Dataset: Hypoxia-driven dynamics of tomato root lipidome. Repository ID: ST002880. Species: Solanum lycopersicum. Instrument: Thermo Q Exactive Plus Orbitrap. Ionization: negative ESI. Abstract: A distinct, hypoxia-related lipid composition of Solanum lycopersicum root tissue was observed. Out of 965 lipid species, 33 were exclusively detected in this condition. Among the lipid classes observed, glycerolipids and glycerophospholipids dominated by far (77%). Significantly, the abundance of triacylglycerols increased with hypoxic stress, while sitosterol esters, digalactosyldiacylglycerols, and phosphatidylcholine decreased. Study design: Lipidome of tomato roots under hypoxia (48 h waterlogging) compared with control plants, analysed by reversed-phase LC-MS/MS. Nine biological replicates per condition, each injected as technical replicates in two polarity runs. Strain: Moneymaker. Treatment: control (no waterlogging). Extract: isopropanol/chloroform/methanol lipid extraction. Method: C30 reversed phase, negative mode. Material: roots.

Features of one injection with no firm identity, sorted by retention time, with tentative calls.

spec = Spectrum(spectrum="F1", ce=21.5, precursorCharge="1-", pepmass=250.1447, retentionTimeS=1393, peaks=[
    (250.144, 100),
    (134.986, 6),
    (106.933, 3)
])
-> Likely inorganic or metal-containing ion. This scan alone may not settle the call. (p = 0.78)

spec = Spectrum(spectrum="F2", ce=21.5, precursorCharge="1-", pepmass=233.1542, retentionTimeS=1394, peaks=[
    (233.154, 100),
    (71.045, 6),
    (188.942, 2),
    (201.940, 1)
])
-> Likely inorganic or metal-containing ion. This scan alone may not settle the call. (p = 0.78)

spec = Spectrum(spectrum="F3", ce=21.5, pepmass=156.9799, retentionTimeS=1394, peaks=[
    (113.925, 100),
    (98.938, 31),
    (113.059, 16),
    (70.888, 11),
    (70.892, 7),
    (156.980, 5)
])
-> Likely inorganic or metal-containing ion. (p = 0.80)

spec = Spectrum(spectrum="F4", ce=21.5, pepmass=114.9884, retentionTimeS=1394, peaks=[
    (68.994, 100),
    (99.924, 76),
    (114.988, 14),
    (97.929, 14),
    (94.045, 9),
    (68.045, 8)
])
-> Likely inorganic or metal-containing ion. This scan alone may not settle the call. (p = 0.78)

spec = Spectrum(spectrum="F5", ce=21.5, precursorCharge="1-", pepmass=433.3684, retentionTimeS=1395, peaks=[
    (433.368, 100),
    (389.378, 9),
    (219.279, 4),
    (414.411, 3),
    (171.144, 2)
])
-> Tentative composition C28H49O3-. (p = 0.89).
Peak formulas, by exact mass: 389.378 = C27H49O- (CO2 lost) | 433.368 = C28H49O3- (precursor)

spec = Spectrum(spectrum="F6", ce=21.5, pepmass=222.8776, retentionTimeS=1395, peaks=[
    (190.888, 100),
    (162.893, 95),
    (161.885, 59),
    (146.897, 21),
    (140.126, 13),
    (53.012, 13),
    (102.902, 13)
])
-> Likely inorganic or metal-containing ion. (p = 0.80)

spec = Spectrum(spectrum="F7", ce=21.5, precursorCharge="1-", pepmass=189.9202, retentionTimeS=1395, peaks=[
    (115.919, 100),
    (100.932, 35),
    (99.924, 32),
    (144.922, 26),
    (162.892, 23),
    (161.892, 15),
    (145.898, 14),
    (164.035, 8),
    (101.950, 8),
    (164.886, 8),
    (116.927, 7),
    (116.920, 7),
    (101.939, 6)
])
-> Likely inorganic or metal-containing ion. (p = 0.80)

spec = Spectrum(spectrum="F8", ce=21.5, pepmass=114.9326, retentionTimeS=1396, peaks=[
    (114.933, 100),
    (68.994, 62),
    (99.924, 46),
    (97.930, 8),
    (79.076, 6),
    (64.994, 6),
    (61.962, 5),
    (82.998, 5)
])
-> Likely inorganic or metal-containing ion. This scan alone may not settle the call. (p = 0.78) The spectrum may be mixed.

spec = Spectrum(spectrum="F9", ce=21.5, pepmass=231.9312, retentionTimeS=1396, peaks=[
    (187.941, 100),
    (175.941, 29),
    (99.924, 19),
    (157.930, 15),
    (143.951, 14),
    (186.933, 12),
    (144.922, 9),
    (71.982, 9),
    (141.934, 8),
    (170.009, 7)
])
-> Likely inorganic or metal-containing ion. (p = 0.80)

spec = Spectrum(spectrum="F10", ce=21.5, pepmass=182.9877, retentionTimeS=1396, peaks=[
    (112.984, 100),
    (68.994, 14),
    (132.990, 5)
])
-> Likely inorganic or metal-containing ion. This scan alone may not settle the call. (p = 0.78)

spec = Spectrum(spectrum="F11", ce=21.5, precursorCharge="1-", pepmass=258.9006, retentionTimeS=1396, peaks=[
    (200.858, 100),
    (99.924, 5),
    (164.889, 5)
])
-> Likely inorganic or metal-containing ion. This scan alone may not settle the call. (p = 0.78)

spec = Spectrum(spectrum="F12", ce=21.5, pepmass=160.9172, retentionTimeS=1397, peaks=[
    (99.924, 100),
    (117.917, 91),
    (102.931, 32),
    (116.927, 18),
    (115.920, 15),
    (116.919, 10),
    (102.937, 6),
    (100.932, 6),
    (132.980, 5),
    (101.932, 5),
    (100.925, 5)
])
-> Likely inorganic or metal-containing ion. (p = 0.80) The spectrum may be mixed.

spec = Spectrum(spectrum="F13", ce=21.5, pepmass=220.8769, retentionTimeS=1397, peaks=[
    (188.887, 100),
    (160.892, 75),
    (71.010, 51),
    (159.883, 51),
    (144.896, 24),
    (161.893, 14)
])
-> Likely inorganic or metal-containing ion. (p = 0.80)

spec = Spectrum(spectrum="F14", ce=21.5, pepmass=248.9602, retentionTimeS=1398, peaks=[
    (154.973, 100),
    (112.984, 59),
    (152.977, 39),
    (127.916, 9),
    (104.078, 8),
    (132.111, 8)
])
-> Likely inorganic or metal-containing ion. (p = 0.80)

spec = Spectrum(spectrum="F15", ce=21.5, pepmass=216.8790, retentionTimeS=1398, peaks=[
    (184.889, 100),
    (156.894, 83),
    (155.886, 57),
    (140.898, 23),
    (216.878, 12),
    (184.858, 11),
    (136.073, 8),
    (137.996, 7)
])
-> Likely inorganic or metal-containing ion. (p = 0.80)

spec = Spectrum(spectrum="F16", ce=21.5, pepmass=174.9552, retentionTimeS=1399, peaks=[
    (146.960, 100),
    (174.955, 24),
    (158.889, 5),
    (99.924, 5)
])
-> Likely inorganic or metal-containing ion. This scan alone may not settle the call. (p = 0.78)

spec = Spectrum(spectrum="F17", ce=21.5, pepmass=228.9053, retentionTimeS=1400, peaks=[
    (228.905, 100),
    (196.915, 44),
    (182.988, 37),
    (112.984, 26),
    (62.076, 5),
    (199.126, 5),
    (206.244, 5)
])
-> Likely inorganic or metal-containing ion. (p = 0.80)

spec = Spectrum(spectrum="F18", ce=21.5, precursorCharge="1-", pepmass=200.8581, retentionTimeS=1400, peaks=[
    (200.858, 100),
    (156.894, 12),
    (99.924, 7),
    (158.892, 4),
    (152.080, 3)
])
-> Likely inorganic or metal-containing ion. (p = 0.65)

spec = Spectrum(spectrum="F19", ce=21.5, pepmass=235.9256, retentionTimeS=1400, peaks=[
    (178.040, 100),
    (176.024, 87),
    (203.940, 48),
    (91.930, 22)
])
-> Likely inorganic or metal-containing ion. This scan alone may not settle the call. (p = 0.78)

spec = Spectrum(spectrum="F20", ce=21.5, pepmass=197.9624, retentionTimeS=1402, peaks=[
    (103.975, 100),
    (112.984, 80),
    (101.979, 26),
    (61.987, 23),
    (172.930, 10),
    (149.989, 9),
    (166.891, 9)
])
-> Likely inorganic or metal-containing ion. (p = 0.80)

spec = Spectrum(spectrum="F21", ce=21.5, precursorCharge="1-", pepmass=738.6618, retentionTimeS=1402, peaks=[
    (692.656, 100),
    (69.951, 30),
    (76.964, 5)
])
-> Ion formula C45H88NO6-; adduct and structure open. This scan alone may not settle the call. (p = 0.94).
Peak formulas, by exact mass: 692.656 = C44H86NO4- (CH2O2 lost)

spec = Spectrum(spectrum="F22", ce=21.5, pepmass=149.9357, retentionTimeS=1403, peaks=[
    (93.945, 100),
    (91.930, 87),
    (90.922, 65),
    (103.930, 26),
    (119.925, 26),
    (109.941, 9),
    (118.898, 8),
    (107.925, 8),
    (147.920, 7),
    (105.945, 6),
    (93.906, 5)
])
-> Likely inorganic or metal-containing ion. (p = 0.80)

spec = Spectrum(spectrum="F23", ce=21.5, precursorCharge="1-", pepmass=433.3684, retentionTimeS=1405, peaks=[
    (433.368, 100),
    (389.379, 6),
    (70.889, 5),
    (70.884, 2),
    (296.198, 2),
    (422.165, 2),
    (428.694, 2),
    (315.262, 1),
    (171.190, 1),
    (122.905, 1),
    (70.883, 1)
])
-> Ion formula C28H49O3-; adduct and structure open. This scan alone may not settle the call.

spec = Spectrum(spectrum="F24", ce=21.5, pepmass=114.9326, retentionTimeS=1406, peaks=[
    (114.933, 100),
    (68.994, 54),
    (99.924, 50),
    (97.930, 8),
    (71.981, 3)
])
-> Likely inorganic or metal-containing ion. This scan alone may not settle the call. (p = 0.78) The spectrum may be mixed.

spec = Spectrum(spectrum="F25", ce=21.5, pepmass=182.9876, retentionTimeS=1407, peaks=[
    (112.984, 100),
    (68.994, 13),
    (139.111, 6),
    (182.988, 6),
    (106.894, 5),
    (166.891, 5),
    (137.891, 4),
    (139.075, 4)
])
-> Likely inorganic or metal-containing ion. This scan alone may not settle the call. (p = 0.78)

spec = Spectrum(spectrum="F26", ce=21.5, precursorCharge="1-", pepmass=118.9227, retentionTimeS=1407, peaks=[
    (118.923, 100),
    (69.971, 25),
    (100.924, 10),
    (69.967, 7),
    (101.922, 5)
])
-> Likely inorganic or metal-containing ion. (p = 0.80) The spectrum may be mixed.

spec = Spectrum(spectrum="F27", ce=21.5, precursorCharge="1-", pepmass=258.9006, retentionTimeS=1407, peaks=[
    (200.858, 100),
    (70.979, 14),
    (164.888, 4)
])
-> Likely inorganic or metal-containing ion. (p = 0.80)

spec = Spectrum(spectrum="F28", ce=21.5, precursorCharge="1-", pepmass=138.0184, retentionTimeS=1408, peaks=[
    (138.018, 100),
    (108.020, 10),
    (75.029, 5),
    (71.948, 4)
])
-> Likely inorganic or metal-containing ion. This scan alone may not settle the call. (p = 0.78)

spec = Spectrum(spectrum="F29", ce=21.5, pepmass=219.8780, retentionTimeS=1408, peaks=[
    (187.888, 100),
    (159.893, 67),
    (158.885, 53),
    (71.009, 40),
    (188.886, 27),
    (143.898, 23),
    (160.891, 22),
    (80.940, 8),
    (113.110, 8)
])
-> Likely inorganic or metal-containing ion. (p = 0.80)
